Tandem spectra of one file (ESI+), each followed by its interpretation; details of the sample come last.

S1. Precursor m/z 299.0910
107.0492	100 <C7H7O+>
108.0525	8
130.0651	16
145.0648	3
161.0598	4
187.0390	4 <C11H7O3+>
193.0496	5 <C10H9O4+>
205.0496	3
239.0703	13 <C15H11O3+ (C2H4O2 lost)>
253.0858	22 <C16H13O3+ (CH2O2 lost)>
254.0893	5
281.0804	11 <C17H13O4+ (H2O lost)>
299.0910	4 <precursor>
Assignment: Ion C17H15O5+, likely [M+H]+ of C17H14O5; structure open. tR 3.0 min.
Ranked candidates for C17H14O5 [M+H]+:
  O=C1C=C(c2ccc(O)cc2O)C(Cc2ccc(O)cc2)O1: 0.50
  Eutypoid D, O=C1OCC(Cc2ccc(O)cc2)=C1c1cc(O)cc(O)c1: 0.04
  O=C(O)C=C1c2ccc(O)cc2OC1Cc1ccc(O)cc1: 0.04
  other: 0.42

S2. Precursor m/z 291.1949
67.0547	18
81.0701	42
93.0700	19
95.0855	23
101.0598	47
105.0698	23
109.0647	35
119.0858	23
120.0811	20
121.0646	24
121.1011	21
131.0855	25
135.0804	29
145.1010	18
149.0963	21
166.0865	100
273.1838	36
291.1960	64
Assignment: Precursor loses H2O to 273.1838. Low-mass fragments fit 145.1010 C11H13+, 131.0855 C10H11+, 119.0858 C9H11+, 105.0698 C8H9+, 95.0855 C7H11+, 93.0700 C7H9+, 81.0701 C6H9+, 67.0547 C5H7+. Formula: undetermined. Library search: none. tR 3.0 min.

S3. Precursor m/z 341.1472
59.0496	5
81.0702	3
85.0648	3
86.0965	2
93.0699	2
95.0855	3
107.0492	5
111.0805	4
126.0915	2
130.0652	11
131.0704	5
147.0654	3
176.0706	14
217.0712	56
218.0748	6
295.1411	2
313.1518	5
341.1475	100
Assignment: Low-mass fragments fit 130.0652 C9H8N+, 59.0496 C3H7O+. Often a marker: 130.0652 (indole methylene); isomers are possible. Tentative formulas, best first: C14H21N4O6+ (score 0.12, explains 94%); C17H22N2NaO4+ (score 0.10, explains 94%). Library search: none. tR 3.0 min.

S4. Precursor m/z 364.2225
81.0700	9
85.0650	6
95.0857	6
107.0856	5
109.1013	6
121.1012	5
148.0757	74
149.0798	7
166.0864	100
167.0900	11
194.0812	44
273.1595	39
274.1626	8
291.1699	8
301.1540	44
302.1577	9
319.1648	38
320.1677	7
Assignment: Precursor loses C2H7N to 319.1648, C3H9NO2 to 273.1595. Low-mass fragments fit 109.1013 C8H13+, 107.0856 C8H11+, 95.0857 C7H11+, 81.0700 C6H9+. Tentative formulas, best first: C19H30N3O4+ (score 0.32, explains 89%). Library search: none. tR 3.0 min.

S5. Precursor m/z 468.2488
95.0603	3
110.0714	72 <C5H8N3+>
111.0746	3
156.0769	100 <C6H10N3O2+>
157.0811	5
285.1594	6 <C17H21N2O2+>
343.1658	7 <C19H23N2O4+>
344.1732	36 <C19H24N2O4+•>
345.1769	8
468.2471	10 <precursor>
Assignment: Tentative composition C26H34N3O5+. This spectrum alone may not be enough to confirm it. tR 3.0 min.

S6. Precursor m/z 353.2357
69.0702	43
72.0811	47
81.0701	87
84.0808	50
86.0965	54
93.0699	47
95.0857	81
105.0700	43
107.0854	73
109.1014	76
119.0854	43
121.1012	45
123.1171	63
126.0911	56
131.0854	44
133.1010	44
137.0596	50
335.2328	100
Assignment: Low-mass fragments fit 131.0854 C10H11+, 123.1171 C9H15+, 119.0854 C9H11+, 109.1014 C8H13+, 107.0854 C8H11+, 105.0700 C8H9+, 95.0857 C7H11+, 93.0699 C7H9+, 86.0965 C5H12N+, 84.0808 C5H10N+, 81.0701 C6H9+, 72.0811 C4H10N+, 69.0702 C5H9+. Often a marker: 86.0965 (leucine or isoleucine immonium), 84.0808 (lysine or pipecolate immonium); isomers are possible. Formula: undetermined. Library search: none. tR 3.0 min.

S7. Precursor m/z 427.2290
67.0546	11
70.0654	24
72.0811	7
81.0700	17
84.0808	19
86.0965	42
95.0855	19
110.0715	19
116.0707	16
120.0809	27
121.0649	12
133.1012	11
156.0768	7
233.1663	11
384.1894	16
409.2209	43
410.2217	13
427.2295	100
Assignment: Precursor loses H2O to 409.2209. Low-mass fragments fit 120.0809 C8H10N+, 116.0707 C5H10NO2+, 95.0855 C7H11+, 86.0965 C5H12N+, 84.0808 C5H10N+, 81.0700 C6H9+, 72.0811 C4H10N+, 70.0654 C4H8N+, 67.0546 C5H7+. Often a marker: 120.0809 (phenylalanine immonium), 86.0965 (leucine or isoleucine immonium), 84.0808 (lysine or pipecolate immonium); isomers are possible. Formula: undetermined. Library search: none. tR 3.0 min.

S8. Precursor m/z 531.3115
70.0656	18 <C4H8N+>
86.0965	29 <C5H12N+>
110.0714	42
126.0220	63 <C2H8NO3S+>
156.0771	27
208.0641	32 <C7H14NO4S+>
209.1328	17
227.1437	21 <C16H19O+>
235.1478	17
253.1581	17
317.2267	27
335.2369	100
336.2402	27
353.2484	18
460.2519	58 <C26H38NO4S+ (H9NO3 lost)>
461.2553	19
478.2625	89 <C26H40NO5S+ (2 H2O + NH3 lost)>
479.2655	34
Assignment: [M+NH4]+ of C26H43NO7S; a weak lead is 7-oxo-taurodeoxycholate, CC(CCC(=O)NCCS(=O)(=O)O)C1CCC2C3C(=O)CC4CC(O)CCC4(C)C3CC(O)C12C or something close to it. tR 3.0 min.
Ranked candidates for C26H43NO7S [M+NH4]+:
  7-oxo-taurodeoxycholate, CC(CCC(=O)NCCS(=O)(=O)O)C1CCC2C3C(=O)CC4CC(O)CCC4(C)C3CC(O)C12C: 0.39
  other: 0.61

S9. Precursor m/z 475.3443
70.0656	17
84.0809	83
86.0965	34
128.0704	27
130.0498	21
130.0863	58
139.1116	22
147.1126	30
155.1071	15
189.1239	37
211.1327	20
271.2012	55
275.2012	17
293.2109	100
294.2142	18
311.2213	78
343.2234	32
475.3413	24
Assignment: Low-mass fragments fit 155.1071 C9H15O2+, 147.1126 C6H15N2O2+, 130.0498 C5H8NO3+, 86.0965 C5H12N+, 84.0809 C5H10N+, 70.0656 C4H8N+. Often a marker: 86.0965 (leucine or isoleucine immonium), 84.0809 (lysine or pipecolate immonium), 70.0656 (proline immonium); isomers are possible. Formula: undetermined. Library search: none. tR 3.0 min.

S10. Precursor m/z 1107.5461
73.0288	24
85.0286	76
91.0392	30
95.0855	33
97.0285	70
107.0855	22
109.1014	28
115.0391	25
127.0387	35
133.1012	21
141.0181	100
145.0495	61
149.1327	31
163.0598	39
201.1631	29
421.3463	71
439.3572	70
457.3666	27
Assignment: Low-mass fragments fit 149.1327 C11H17+, 115.0391 C5H7O3+, 109.1014 C8H13+, 107.0855 C8H11+, 95.0855 C7H11+, 91.0392 C3H7O3+, 85.0286 C4H5O2+, 73.0288 C3H5O2+. Formula: undetermined. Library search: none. tR 3.0 min.

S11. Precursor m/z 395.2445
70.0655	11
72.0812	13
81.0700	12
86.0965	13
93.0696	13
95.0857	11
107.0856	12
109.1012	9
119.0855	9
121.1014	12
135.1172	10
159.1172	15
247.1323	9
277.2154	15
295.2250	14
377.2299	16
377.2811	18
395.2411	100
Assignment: Low-mass fragments fit 159.1172 C12H15+, 135.1172 C10H15+, 119.0855 C9H11+, 109.1012 C8H13+, 107.0856 C8H11+, 95.0857 C7H11+, 93.0696 C7H9+, 86.0965 C5H12N+, 81.0700 C6H9+, 72.0812 C4H10N+, 70.0655 C4H8N+. Often a marker: 86.0965 (leucine or isoleucine immonium), 70.0655 (proline immonium); isomers are possible. Formula: undetermined. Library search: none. tR 3.0 min.

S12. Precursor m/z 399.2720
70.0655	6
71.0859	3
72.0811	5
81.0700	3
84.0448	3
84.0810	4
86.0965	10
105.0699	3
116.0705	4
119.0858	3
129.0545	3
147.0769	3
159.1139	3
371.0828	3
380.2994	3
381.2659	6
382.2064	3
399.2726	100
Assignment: Low-mass fragments fit 119.0858 C9H11+, 116.0705 C5H10NO2+, 105.0699 C8H9+, 86.0965 C5H12N+, 84.0810 C5H10N+, 84.0448 C4H6NO+, 81.0700 C6H9+, 72.0811 C4H10N+, 71.0859 C5H11+, 70.0655 C4H8N+. Often a marker: 86.0965 (leucine or isoleucine immonium), 84.0810 (lysine or pipecolate immonium), 84.0448 (glutamate or glutamine fragment); isomers are possible. Formula: undetermined. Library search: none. tR 3.0 min.

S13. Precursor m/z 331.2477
81.0701	35 <C6H9+>
95.0855	40 <C7H11+>
107.0491	86 <C7H7O+>
121.1012	32
123.0439	29 <C7H7O2+>
133.0648	69 <C9H9O+>
135.1168	28 <C10H15+>
149.0598	87 <C9H9O2+>
171.1168	25 <C13H15+>
249.0914	33
271.0597	42
277.0854	85
277.2161	27 <C18H29O2+ (3 H2O lost)>
279.1010	27
295.0958	100
296.0991	29
297.1113	54
315.1223	44
Assignment: Tentative composition C18H35O5+. tR 3.0 min.

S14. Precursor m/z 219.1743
56.9652	1
81.0700	1 <C6H9+>
107.0492	2 <C7H7O+>
121.0648	1 <C8H9O+ (C7H14 lost)>
121.1015	1
133.1011	1
145.1008	1 <C11H13+ (C4H10O lost)>
161.1324	1 <C12H17+ (C3H6O lost)>
173.1321	1 <C13H17+ (C2H6O lost)>
174.0681	2
178.0468	1
183.0730	4
186.0432	2
191.1429	2 <C13H19O+ (C2H4 lost)>
195.0484	1
203.1432	17 <C14H19O+ (CH4 lost)>
204.1467	3
219.1746	100 <precursor>
Assignment: Tentative composition C15H23O+. tR 3.1 min.
Ranked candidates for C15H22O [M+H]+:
  3,5-Di-tert-butylbenzaldehyde, CC(C)(C)c1cc(C=O)cc(C(C)(C)C)c1: 0.38
  other: 0.62

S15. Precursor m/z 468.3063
84.0808	5 <C5H10N+>
86.0966	4 <C5H12N+>
95.0604	6 <C5H7N2+>
99.0804	3
107.0857	3
110.0713	76 <C5H8N3+>
111.0747	4
125.0960	3
156.0769	100 <C6H10N3O2+>
157.0808	5
343.1640	3
344.1729	20
345.1780	4
422.3015	5 <C23H40N3O4+ (CH2O2 lost)>
468.3069	74 <precursor>
Assignment: Ion C24H42N3O6+, likely [M+H]+ of C24H41N3O6; structure open. A better scan would help confirm this. tR 3.1 min.
Ranked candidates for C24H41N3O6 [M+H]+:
  CCCCCCCCC1OOC(CCCCCCCC(=O)NC(Cc2cnc[nH]2)C(=O)O)O1 (in silico): 0.10
  other: 0.90

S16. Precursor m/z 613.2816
126.0219	39 <C2H8NO3S+>
159.1169	7 <C12H15+>
199.1479	7 <C15H19+>
208.0638	13 <C7H14NO4S+>
209.1326	14
213.1638	7 <C16H21+>
227.1434	15 <C16H19O+>
227.1787	6 <C17H23+>
319.2417	22
320.2449	6
337.2523	45
338.2556	11
462.2672	100 <C22H40NO9+>
463.2704	31
480.2776	30 <C22H42NO10+>
481.2809	10
498.2880	17
516.2982	6 <C26H46NO7S+ (H3NO3S lost)>
Assignment: [M+NH4]+ of C26H45NO10S2; a weak lead is 3-Sulfocholyltaurine, CC(CCC(=O)NCCS(=O)(=O)O)C1CCC2C3C(O)CC4CC(OS(=O)(=O)O)CCC4(C)C3CC(O)C12C or something close to it. tR 3.1 min.
Ranked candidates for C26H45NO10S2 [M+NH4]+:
  3-Sulfocholyltaurine, CC(CCC(=O)NCCS(=O)(=O)O)C1CCC2C3C(O)CC4CC(OS(=O)(=O)O)CCC4(C)C3CC(O)C12C: 0.28
  CC(CCC(=O)NCCS(=O)(=O)O)C1CCC2C3C(OS(=O)(=O)O)CC4CC(O)CCC4(C)C3CC(O)C12C: 0.14
  CC(CCC(=O)NCCS(=O)(=O)O)C1CCC2C3C(O)CC4CC(O)CCC4(C)C3CC(OS(=O)(=O)O)C12C (in silico): 0.03
  other: 0.55

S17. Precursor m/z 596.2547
107.0856	8 <C8H11+>
126.0220	82 <C2H8NO3S+>
159.1170	12 <C12H15+>
185.1326	8 <C14H17+>
199.1481	15 <C15H19+>
208.0638	26 <C7H14NO4S+>
209.1326	28 <C16H17+>
213.1638	14 <C16H21+>
227.1433	28 <C16H19O+>
227.1787	13 <C17H23+>
241.1949	8 <C18H25+>
319.2416	34 <C24H31+>
320.2453	9
337.2523	69 <C24H33O+>
338.2556	19
462.2673	100 <C22H40NO9+>
463.2703	34
480.2776	10 <C22H42NO10+>
Assignment: [M+H]+ of C26H45NO10S2; a weak lead is 3-Sulfocholyltaurine, CC(CCC(=O)NCCS(=O)(=O)O)C1CCC2C3C(O)CC4CC(OS(=O)(=O)O)CCC4(C)C3CC(O)C12C or something close to it. tR 3.1 min.
Ranked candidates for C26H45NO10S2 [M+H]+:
  3-Sulfocholyltaurine, CC(CCC(=O)NCCS(=O)(=O)O)C1CCC2C3C(O)CC4CC(OS(=O)(=O)O)CCC4(C)C3CC(O)C12C: 0.40
  CC(CCC(=O)NCCS(=O)(=O)O)C1CCC2C3C(OS(=O)(=O)O)CC4CC(O)CCC4(C)C3CC(O)C12C: 0.13
  CC(CCC(=O)NCCS(=O)(=O)O)C1CCC2C3C(OS(=O)(=O)O)C(O)C4CC(O)CCC4(C)C3CCC12C: 0.06
  other: 0.41

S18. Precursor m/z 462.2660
107.0855	14 <C8H11+>
126.0220	100 <C2H8NO3S+>
133.1012	10
145.1012	11 <C11H13+>
157.1012	10 <C12H13+>
159.1170	16 <C12H15+>
185.1326	12 <C14H17+>
199.1482	17 <C15H19+>
208.0639	25 <C7H14NO4S+>
209.1327	34 <C16H17+>
213.1638	17 <C16H21+>
227.1434	26 <C16H19O+>
227.1787	14 <C17H23+>
308.1123	20
319.2419	34 <C24H31+>
337.2524	61 <C24H33O+>
338.2558	19
462.2673	60 <precursor>
Assignment: Tentative composition C26H40NO4S+. tR 3.1 min.

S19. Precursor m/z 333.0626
81.0701	4 <C6H9+>
95.0856	3 <C7H11+>
116.0707	6 <C5H10NO2+>
120.0809	3 <C8H10N+>
164.1072	4 <C10H14NO+>
180.1018	6 <C10H14NO2+>
187.1120	3
194.0814	4 <C10H12NO3+>
209.1048	22 <C9H13N4O2+>
210.1121	15 <C9H14N4O2+•>
241.0977	3
255.1127	5
269.1898	3
283.1071	4
297.1155	5
301.1543	3
315.1958	3
333.0627	100 <precursor>
Assignment: Likely Sulfadimethoxine, COc1cc(NS(=O)(=O)c2ccc(N)cc2)nc(OC)n1 (C12H14N4O4S, [M+Na]+). This ion alone may not settle the call. tR 3.1 min.

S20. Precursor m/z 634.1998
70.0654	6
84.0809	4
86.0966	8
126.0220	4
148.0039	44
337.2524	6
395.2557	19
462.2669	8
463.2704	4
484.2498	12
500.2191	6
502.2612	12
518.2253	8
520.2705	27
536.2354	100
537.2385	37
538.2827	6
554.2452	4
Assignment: Low-mass fragments fit 86.0966 C5H12N+, 70.0654 C4H8N+. Formula: undetermined. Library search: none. tR 3.1 min.

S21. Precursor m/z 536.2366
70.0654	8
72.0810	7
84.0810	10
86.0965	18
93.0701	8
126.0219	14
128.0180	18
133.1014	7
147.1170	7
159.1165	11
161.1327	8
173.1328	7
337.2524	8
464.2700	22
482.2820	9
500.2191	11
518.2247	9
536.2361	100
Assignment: Precursor loses H2O to 518.2247. Low-mass fragments fit 173.1328 C13H17+, 161.1327 C12H17+, 159.1165 C12H15+, 147.1170 C11H15+, 93.0701 C7H9+, 86.0965 C5H12N+, 84.0810 C5H10N+, 72.0810 C4H10N+, 70.0654 C4H8N+. Often a marker: 84.0810 (lysine or pipecolate immonium), 70.0654 (proline immonium); isomers are possible. Formula: undetermined. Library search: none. tR 3.2 min.

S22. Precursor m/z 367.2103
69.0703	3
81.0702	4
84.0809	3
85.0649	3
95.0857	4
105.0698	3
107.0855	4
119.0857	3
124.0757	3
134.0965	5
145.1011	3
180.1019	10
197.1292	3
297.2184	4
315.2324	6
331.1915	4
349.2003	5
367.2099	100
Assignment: Precursor loses H2O to 349.2003. Low-mass fragments fit 145.1011 C11H13+, 134.0965 C9H12N+, 119.0857 C9H11+, 107.0855 C8H11+, 105.0698 C8H9+, 95.0857 C7H11+, 84.0809 C5H10N+, 81.0702 C6H9+, 69.0703 C5H9+. Often a marker: 84.0809 (lysine or pipecolate immonium); isomers are possible. Formula: undetermined. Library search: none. tR 3.2 min.

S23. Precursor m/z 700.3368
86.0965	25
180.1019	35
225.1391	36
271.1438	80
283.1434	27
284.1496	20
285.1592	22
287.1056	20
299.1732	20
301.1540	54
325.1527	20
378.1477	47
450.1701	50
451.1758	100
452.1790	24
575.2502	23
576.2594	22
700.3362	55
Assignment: Low-mass fragments fit 86.0965 C5H12N+. Often a marker: 86.0965 (leucine or isoleucine immonium); isomers are possible. Formula: undetermined. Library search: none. tR 3.2 min.

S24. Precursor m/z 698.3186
70.0655	16 <C4H8N+>
72.0811	6 <C4H10N+>
84.0810	4
86.0965	15 <C5H12N+>
120.0808	9 <C8H10N+>
180.1016	16 <C10H14NO2+>
225.1387	9
283.1433	24
284.1506	9
301.1546	20
303.1689	7
325.1536	13
408.1585	7 <C19H26N3O5S+>
450.1694	100 <C21H28N3O6S+>
451.1721	24
573.2390	14
574.2407	8
698.3214	20 <precursor>
Assignment: Tentative composition C35H48N5O8S+. A better scan would help confirm this. tR 3.2 min.

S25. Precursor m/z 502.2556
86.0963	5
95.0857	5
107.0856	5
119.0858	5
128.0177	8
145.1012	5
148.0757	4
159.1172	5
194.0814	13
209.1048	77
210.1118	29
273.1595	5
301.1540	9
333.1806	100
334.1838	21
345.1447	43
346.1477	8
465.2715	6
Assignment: Low-mass fragments fit 159.1172 C12H15+, 145.1012 C11H13+, 119.0858 C9H11+, 107.0856 C8H11+, 95.0857 C7H11+, 86.0963 C5H12N+. Formula: undetermined. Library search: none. tR 3.2 min.

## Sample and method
Species: Mus musculus
Mass spectrometer: Q Exactive
Preparation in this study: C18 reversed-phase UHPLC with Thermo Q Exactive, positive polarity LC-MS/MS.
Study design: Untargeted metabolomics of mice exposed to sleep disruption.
Treatment: sleep disruption (group not specified)
Method: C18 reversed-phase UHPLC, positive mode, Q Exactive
Strain: C57BL/6N
Title: ONR MouseStudy
